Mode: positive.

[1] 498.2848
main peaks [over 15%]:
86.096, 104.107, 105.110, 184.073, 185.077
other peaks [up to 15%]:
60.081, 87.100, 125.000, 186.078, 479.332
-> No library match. Formula: undetermined. Low-mass fragments fit 104.107 C5H14NO+, 86.096 C5H12N+, 60.081 C3H10N+. Often a marker: 104.107 (choline); isomers are possible. Retention 5.3 min.

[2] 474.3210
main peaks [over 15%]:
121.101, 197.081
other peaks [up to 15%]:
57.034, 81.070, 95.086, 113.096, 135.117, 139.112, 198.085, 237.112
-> Ion formula probably C28H44NO5+. Retention 6.7 min.
Peak formulas, by exact mass: 57.034: C3H5O+ | 81.070: C6H9+ | 95.086: C7H11+ | 113.096: C7H13O+ | 121.101: C9H13+ | 135.117: C10H15+ | 139.112: C9H15O+ | 197.081: C10H13O4+ | 237.112: C13H17O4+

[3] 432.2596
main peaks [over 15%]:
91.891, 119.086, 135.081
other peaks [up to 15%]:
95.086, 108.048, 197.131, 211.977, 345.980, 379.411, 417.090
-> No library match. Candidate ion formulas, none certain: C21H38NO8+ (score 0.11, explains 33%). Low-mass fragments fit 135.081 C9H11O+, 119.086 C9H11+, 95.086 C7H11+. Retention 5.3 min.

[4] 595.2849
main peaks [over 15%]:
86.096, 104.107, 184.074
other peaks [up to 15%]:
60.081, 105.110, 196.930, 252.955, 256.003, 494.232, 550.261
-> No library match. Formula: undetermined. Low-mass fragments fit 104.107 C5H14NO+, 86.096 C5H12N+, 60.081 C3H10N+. Often a marker: 104.107 (choline); isomers are possible. Retention 5.3 min.

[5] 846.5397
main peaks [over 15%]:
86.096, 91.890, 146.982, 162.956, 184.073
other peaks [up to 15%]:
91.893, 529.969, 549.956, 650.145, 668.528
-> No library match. Formula: undetermined. Low-mass fragments fit 86.096 C5H12N+. Retention 6.3 min.

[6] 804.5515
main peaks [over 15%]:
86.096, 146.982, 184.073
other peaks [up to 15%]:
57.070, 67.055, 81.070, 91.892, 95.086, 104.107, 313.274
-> Ion C44H80NNaO8P+, likely [M+Na]+ of C44H80NO8P; structure open. Class: Glycerophospholipids. Retention 5.1 min.
Peak formulas, by exact mass: 57.070: C4H9+ | 67.055: C5H7+ | 81.070: C6H9+ | 86.096: C5H12N+ | 95.086: C7H11+ | 104.107: C5H14NO+ | 146.982: C2H5NaO4P+ | 313.274: C19H37O3+

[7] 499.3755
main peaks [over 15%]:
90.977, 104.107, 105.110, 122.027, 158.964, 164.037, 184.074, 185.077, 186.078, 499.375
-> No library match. Formula: undetermined. Low-mass fragments fit 104.107 C5H14NO+. Often a marker: 104.107 (choline); isomers are possible. Retention 5.4 min.

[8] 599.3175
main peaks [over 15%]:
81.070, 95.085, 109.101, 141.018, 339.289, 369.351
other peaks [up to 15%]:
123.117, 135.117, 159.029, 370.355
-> Probably LPI 18:1, C27H51O12P, as [M+H]+. This scan alone may not settle the call. Retention 5.4 min.
Peak formulas, by exact mass: 81.070: C6H9+ | 95.085: C7H11+ | 109.101: C8H13+ | 123.117: C9H15+ | 135.117: C10H15+ | 141.018: C6H5O4+ | 159.029: C6H7O5+ | 339.289: C21H39O3+

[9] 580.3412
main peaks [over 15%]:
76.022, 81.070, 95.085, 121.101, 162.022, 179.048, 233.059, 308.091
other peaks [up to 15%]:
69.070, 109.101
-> Ion C30H50N3O6S+, likely [M+H]+ of C30H49N3O6S; structure open. Class: Carboxylic acids and derivatives. Retention 5.2 min.
Peak formulas, by exact mass: 69.070: C5H9+ | 76.022: C2H6NS+ | 81.070: C6H9+ | 95.085: C7H11+ | 109.101: C8H13+ | 121.101: C9H13+ | 162.022: C5H8NO3S+ | 308.091: C10H18N3O6S+
Ranked candidates for C30H49N3O6S [M+H]+: 0.47 CC(C)=CCCC(C)=CCCC(C)=CCCC(C)=CCSCC(NC(=O)CCC(N)C(=O)O)C(=O)NCC(=O)O | 0.14 CC(C)=CCCC(C)=CCCC(C)=CCCC(C)=CCNC(CCC(=O)NC(CS)C(=O)NCC(=O)O)C(=O)O | 0.39 not listed

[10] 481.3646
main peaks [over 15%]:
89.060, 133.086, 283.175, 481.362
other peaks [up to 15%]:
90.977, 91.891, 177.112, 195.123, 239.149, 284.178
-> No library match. Formula: undetermined. Low-mass fragments fit 133.086 C6H13O3+, 89.060 C4H9O2+. Often a marker: 133.086 (polyethylene glycol unit), 89.060 (polyethylene glycol unit); isomers are possible. Retention 6.4 min.

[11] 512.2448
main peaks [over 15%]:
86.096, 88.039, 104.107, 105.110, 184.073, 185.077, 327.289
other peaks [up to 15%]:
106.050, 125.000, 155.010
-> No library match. Formula: undetermined. Low-mass fragments fit 106.050 C3H8NO3+, 104.107 C5H14NO+, 88.039 C3H6NO2+, 86.096 C5H12N+. Often a marker: 104.107 (choline); isomers are possible. Retention 5.5 min.

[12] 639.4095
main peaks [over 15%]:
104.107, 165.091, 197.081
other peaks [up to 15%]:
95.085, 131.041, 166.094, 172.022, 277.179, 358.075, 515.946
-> Ion formula probably C35H59O10+. Retention 5.4 min.
Peak formulas, by exact mass: 95.085: C7H11+ | 165.091: C10H13O2+ | 197.081: C10H13O4+ | 277.179: C17H25O3+

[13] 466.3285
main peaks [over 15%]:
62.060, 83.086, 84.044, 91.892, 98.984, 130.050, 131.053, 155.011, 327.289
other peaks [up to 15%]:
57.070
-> Ion formula probably C23H49NO6P+. The call may need more than this one scan. Retention 5.5 min.
Peak formulas, by exact mass: 57.070: C4H9+ | 62.060: C2H8NO+ | 83.086: C6H11+ | 84.044: C4H6NO+ | 98.984: H4O4P+ | 130.050: C5H8NO3+ | 155.011: C3H8O5P+ | 327.289: C20H39O3+ (loss of C3H10NO3P)

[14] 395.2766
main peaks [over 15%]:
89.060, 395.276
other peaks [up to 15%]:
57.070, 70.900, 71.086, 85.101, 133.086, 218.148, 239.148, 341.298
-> Ion C21H40NaO5+, likely [M+Na]+ of C21H40O5; structure open. Retention 5.2 min.
Peak formulas, by exact mass: 57.070: C4H9+ | 71.086: C5H11+ | 85.101: C6H13+ | 395.276: C21H40NaO5+ (precursor)

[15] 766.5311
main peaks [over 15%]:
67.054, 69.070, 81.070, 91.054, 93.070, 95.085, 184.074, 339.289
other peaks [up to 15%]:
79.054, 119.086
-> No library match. Formula: undetermined. Low-mass fragments fit 119.086 C9H11+, 95.085 C7H11+, 93.070 C7H9+, 91.054 C7H7+, 81.070 C6H9+, 79.054 C6H7+, 69.070 C5H9+, 67.054 C5H7+. Often a marker: 91.054 (benzyl or tropylium); isomers are possible. Retention 8.3 min.

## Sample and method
Organism or sample type: Mus sp.
Instrument: Q Exactive
Preparation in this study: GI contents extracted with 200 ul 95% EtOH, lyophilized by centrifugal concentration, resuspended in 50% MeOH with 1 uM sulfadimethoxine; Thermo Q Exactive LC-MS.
Material: large intestine lumen contents
Dataset: Mice GI lumen contents
